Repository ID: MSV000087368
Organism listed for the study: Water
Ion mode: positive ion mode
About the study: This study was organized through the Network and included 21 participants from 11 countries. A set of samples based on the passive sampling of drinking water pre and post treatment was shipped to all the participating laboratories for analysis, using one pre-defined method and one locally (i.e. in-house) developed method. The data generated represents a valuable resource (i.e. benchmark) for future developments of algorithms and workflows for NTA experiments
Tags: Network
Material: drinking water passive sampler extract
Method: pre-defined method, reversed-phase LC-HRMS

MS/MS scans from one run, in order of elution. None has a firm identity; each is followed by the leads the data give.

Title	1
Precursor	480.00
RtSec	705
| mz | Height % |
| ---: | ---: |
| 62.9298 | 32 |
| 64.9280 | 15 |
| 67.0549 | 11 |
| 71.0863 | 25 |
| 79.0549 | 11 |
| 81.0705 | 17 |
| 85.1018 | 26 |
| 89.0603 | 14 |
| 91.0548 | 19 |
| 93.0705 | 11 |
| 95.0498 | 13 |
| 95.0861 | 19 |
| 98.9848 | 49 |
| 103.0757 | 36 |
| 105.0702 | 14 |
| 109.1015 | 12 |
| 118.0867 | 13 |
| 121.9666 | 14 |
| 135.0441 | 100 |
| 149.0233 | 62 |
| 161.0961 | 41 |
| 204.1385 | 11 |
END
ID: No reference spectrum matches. Formula: undetermined. Fragments with one fitting formula: 118.0867 C5H12NO2+, 109.1015 C8H13+, 105.0702 C8H9+, 103.0757 C5H11O2+, 91.0548 C7H7+.

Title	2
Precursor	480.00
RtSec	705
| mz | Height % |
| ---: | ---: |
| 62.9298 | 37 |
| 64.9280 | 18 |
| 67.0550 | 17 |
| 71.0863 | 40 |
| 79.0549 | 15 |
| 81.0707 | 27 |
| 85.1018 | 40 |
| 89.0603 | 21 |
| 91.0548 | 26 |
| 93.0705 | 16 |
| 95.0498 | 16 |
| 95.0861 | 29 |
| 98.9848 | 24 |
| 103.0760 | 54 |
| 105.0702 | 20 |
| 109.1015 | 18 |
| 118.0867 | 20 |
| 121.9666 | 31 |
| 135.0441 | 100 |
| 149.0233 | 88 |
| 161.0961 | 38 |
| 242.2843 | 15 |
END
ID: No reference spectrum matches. Formula: undetermined. Fragments with one fitting formula: 118.0867 C5H12NO2+, 109.1015 C8H13+, 105.0702 C8H9+, 91.0548 C7H7+.

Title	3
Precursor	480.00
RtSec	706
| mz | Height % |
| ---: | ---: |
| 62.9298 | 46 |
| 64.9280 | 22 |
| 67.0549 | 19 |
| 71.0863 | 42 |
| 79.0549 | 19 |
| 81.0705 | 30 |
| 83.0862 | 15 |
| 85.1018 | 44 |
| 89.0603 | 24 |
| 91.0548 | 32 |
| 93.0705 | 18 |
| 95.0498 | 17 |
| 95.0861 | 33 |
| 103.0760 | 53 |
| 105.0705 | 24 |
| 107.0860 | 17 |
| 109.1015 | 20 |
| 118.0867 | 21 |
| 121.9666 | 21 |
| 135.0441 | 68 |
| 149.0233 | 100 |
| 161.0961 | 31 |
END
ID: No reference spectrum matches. Formula: undetermined. Fragments with one fitting formula: 118.0867 C5H12NO2+, 109.1015 C8H13+, 107.0860 C8H11+, 91.0548 C7H7+.

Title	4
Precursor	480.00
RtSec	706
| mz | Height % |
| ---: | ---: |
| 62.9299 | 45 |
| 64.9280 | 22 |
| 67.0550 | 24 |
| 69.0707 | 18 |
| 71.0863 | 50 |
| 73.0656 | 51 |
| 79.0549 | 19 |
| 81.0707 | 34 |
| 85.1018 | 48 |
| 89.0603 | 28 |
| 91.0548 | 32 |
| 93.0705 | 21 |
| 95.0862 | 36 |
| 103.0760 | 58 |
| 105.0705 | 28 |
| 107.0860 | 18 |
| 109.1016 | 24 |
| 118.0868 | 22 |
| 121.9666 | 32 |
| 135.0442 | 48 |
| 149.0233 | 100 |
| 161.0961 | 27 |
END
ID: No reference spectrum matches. Formula: undetermined. Fragments with one fitting formula: 118.0868 C5H12NO2+, 109.1016 C8H13+, 107.0860 C8H11+.

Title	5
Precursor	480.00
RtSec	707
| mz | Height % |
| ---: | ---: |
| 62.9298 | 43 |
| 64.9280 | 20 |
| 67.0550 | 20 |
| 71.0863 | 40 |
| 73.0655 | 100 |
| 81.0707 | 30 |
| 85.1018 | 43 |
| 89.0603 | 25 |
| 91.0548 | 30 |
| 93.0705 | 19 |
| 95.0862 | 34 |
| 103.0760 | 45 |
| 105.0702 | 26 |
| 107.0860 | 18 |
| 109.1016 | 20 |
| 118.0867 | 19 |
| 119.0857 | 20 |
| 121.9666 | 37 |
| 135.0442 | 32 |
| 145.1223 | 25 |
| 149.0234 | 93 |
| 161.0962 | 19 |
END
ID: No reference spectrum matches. Formula: undetermined. Fragments with one fitting formula: 145.1223 C8H17O2+, 119.0857 C9H11+, 118.0867 C5H12NO2+, 109.1016 C8H13+, 107.0860 C8H11+, 105.0702 C8H9+.

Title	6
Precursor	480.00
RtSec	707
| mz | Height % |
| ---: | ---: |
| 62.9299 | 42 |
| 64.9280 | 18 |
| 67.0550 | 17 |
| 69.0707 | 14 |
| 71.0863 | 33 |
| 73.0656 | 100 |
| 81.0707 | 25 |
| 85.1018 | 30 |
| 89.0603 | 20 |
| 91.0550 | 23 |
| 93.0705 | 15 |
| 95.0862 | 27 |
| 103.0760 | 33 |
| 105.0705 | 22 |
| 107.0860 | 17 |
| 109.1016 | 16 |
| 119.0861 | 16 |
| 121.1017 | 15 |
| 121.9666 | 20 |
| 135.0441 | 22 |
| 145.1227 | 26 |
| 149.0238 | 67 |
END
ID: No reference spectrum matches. Formula: undetermined. Fragments with one fitting formula: 145.1227 C8H17O2+, 121.1017 C9H13+, 119.0861 C9H11+, 109.1016 C8H13+, 107.0860 C8H11+.

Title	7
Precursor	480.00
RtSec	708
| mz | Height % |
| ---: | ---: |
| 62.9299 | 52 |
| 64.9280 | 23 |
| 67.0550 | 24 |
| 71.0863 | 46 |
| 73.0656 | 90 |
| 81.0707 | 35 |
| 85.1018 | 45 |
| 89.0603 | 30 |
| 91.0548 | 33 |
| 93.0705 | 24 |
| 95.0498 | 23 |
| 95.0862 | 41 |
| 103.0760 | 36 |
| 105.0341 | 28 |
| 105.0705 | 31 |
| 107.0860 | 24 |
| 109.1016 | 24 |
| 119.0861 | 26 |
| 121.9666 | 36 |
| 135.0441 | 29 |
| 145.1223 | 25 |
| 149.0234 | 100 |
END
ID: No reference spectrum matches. Formula: undetermined. Fragments with one fitting formula: 145.1223 C8H17O2+, 119.0861 C9H11+, 109.1016 C8H13+, 107.0860 C8H11+.

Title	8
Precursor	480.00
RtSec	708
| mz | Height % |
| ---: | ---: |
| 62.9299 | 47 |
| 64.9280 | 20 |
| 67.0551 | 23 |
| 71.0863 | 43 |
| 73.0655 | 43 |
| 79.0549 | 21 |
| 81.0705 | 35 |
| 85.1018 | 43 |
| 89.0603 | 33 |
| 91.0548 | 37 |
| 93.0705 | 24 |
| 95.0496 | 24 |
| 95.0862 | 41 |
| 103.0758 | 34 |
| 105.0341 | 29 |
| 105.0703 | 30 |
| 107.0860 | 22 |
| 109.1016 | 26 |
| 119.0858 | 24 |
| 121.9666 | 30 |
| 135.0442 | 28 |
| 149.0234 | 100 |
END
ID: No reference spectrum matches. Formula: undetermined. Fragments with one fitting formula: 119.0858 C9H11+, 109.1016 C8H13+, 107.0860 C8H11+, 105.0703 C8H9+, 103.0758 C5H11O2+, 95.0496 C6H7O+.
